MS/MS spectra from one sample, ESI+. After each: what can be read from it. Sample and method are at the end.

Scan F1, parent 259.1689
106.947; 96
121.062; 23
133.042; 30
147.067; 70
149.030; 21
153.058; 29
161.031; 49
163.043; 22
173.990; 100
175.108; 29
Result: No confident match or formula. Retention time: 88.0 min. Collision energy 35.

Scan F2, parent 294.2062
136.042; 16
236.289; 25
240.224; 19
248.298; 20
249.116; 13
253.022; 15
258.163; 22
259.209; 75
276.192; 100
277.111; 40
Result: Best ion formula, uncertain: C17H28NO3+. Much of the strong signal is not assigned to this ion. Retention time: 87.9 min. Collision energy 35.

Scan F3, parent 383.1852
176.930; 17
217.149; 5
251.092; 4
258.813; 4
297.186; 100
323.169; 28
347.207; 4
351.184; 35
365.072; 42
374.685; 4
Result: Best ion formula, uncertain: C23H27O5+. Much of the strong signal is not assigned to this ion. Retention time: 87.9 min. Collision energy 35.

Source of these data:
Listed for the study as a whole: Petroselinum crispum, blank sample
Acquired on: LTQ-FT (Thermo Fisher Scientific)
Run details: tissue: shoot; cultivar: Paramount; treatment: greenhouse grown; organism: Petroselinum crispum
Dataset: LC-MS analysis of parsley
Accession: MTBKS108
